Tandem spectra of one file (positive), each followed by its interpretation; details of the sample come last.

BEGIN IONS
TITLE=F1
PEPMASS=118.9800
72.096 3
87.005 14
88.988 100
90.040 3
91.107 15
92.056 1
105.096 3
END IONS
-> Likely inorganic or metal-containing ion. A better scan would help confirm this. (p = 0.78). Observed at 11.4 min.

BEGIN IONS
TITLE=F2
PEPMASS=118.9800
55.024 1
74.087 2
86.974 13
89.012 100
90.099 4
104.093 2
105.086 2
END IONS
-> Likely inorganic or metal-containing ion. A better scan would help confirm this. (p = 0.78). Observed at 11.5 min.

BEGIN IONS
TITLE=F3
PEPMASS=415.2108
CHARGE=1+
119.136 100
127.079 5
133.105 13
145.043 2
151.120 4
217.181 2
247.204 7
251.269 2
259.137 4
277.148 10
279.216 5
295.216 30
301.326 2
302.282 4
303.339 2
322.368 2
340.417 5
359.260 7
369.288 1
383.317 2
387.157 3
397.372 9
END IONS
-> Tentative composition C24H31O6+. A better scan would help confirm this. Much of the strong signal is not assigned to this ion. Observed at 11.5 min.

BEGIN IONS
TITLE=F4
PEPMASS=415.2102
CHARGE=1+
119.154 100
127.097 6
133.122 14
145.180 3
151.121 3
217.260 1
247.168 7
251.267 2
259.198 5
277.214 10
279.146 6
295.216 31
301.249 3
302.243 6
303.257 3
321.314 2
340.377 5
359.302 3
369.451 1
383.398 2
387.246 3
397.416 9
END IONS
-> Tentative composition C22H32NaO6+. A better scan would help confirm this. Much of the strong signal is not assigned to this ion. Observed at 11.4 min.

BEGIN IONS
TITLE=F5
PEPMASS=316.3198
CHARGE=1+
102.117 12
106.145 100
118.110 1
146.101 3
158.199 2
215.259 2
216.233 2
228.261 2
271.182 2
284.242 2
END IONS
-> Tentative composition C19H42NO2+. A better scan would help confirm this. Much of the strong signal is not assigned to this ion. Observed at 11.4 min.

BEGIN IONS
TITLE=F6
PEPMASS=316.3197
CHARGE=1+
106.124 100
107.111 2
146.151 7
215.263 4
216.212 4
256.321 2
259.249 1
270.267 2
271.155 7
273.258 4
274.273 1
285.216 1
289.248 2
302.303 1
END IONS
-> Tentative composition C19H42NO2+. A better scan would help confirm this. Much of the strong signal is not assigned to this ion. Observed at 11.4 min.

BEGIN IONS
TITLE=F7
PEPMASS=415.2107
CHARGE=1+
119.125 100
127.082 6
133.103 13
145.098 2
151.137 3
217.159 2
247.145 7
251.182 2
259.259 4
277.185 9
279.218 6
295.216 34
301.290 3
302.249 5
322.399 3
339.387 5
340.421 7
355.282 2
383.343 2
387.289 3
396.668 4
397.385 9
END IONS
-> Tentative composition C22H32NaO6+. A better scan would help confirm this. Much of the strong signal is not assigned to this ion. Observed at 11.4 min.

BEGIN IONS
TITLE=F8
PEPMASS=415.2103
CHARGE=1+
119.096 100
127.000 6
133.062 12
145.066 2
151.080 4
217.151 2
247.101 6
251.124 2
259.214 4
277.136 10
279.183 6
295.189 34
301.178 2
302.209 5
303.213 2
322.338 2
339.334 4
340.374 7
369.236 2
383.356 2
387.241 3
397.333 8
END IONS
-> Tentative composition C24H31O6+. A better scan would help confirm this. Much of the strong signal is not assigned to this ion. Observed at 11.4 min.

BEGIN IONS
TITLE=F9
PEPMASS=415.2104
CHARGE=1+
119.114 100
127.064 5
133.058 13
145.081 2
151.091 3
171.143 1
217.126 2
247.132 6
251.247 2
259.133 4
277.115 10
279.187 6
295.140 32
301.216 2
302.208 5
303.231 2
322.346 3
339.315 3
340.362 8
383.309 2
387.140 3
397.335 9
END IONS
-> Tentative composition C22H32NaO6+. A better scan would help confirm this. Much of the strong signal is not assigned to this ion. Observed at 11.4 min.

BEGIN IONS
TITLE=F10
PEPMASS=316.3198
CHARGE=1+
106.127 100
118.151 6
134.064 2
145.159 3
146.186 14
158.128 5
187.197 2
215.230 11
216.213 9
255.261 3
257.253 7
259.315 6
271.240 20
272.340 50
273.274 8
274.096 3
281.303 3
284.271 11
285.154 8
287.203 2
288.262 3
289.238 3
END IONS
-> Tentative composition C19H42NO2+. A better scan would help confirm this. Much of the strong signal is not assigned to this ion. Observed at 11.4 min.

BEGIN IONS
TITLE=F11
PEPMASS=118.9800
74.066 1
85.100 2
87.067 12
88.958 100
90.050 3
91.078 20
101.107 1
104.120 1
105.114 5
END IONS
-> Likely inorganic or metal-containing ion. A better scan would help confirm this. (p = 0.78). Observed at 11.5 min.

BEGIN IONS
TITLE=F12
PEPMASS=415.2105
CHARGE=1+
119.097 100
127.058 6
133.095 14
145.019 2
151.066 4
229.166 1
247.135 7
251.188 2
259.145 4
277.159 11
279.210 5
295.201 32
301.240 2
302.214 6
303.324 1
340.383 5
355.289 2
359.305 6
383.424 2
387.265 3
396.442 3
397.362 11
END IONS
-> Tentative composition C24H31O6+. A better scan would help confirm this. Much of the strong signal is not assigned to this ion. Observed at 11.5 min.

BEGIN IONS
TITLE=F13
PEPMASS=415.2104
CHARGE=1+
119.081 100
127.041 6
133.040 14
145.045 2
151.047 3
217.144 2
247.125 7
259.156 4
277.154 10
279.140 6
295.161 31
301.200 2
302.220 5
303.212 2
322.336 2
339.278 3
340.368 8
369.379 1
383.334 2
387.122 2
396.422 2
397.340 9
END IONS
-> Tentative composition C22H32NaO6+. A better scan would help confirm this. Much of the strong signal is not assigned to this ion. Observed at 11.4 min.

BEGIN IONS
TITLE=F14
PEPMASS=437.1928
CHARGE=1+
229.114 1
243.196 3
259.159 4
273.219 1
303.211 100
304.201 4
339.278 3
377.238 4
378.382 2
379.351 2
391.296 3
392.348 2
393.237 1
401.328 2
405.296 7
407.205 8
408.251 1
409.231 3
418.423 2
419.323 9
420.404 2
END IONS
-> Tentative composition C24H30NaO6+. This ion alone may not settle the call. (p = 0.78). Observed at 11.5 min.

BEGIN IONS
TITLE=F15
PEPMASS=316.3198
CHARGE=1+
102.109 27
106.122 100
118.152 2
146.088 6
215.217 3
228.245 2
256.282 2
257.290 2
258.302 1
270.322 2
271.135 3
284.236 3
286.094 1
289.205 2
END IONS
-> Tentative composition C19H42NO2+. A better scan would help confirm this. Much of the strong signal is not assigned to this ion. Observed at 11.4 min.

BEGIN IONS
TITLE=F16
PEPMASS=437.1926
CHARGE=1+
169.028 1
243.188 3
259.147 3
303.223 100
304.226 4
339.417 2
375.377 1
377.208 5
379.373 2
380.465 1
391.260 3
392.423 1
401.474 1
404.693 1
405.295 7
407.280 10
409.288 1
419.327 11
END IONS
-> Tentative composition C24H30NaO6+. This ion alone may not settle the call. Much of the strong signal is not assigned to this ion. Observed at 11.5 min.

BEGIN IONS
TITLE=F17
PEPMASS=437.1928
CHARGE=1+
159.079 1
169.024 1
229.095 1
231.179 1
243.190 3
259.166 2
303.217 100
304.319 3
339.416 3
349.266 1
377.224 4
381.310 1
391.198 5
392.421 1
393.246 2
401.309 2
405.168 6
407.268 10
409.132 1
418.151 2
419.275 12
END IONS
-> Tentative composition C24H30NaO6+. This ion alone may not settle the call. Much of the strong signal is not assigned to this ion. Observed at 11.5 min.

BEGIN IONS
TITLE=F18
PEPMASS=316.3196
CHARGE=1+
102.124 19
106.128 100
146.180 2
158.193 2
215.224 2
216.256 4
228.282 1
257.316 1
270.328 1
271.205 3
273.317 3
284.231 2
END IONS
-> Tentative composition C19H42NO2+. A better scan would help confirm this. Much of the strong signal is not assigned to this ion. Observed at 11.4 min.

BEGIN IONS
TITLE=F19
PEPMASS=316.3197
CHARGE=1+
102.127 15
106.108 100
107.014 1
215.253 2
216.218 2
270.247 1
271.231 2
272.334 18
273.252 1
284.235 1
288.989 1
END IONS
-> Tentative composition C19H42NO2+. A better scan would help confirm this. Much of the strong signal is not assigned to this ion. Observed at 11.4 min.

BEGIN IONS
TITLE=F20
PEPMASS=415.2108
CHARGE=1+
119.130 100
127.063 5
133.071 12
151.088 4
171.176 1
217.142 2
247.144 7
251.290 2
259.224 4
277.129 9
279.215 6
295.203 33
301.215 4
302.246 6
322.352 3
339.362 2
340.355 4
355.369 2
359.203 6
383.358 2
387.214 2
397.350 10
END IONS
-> Tentative composition C24H31O6+. A better scan would help confirm this. Much of the strong signal is not assigned to this ion. Observed at 11.5 min.

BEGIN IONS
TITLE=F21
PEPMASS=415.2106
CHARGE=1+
119.106 100 C6H15O2+
127.099 5
133.068 13
145.091 2
151.089 3
217.138 2
247.140 7
251.177 2
259.178 4
277.168 11
279.331 6
295.221 35
301.229 3
302.232 5
303.240 2
339.384 2
355.236 2
359.164 8
371.300 2
383.339 3
387.368 2
397.367 10
END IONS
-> Tentative composition C24H31O6+. A better scan would help confirm this. (p = 0.79). Observed at 11.5 min.

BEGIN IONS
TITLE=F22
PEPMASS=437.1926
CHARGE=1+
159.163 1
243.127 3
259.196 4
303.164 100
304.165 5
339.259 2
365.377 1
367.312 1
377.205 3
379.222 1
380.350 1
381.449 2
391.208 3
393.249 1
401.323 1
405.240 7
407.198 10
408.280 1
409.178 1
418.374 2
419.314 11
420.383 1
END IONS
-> Tentative composition C24H30NaO6+. This ion alone may not settle the call. Much of the strong signal is not assigned to this ion. Observed at 11.5 min.

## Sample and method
Sample origin: Homo sapiens
Acquired on: LTQ Orbitrap Velos (Thermo Scientific)
Preparation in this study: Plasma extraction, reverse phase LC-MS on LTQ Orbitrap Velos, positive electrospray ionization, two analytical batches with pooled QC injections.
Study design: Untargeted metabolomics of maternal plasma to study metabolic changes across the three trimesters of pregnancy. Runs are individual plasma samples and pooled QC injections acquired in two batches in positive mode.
Material: maternal plasma
Study: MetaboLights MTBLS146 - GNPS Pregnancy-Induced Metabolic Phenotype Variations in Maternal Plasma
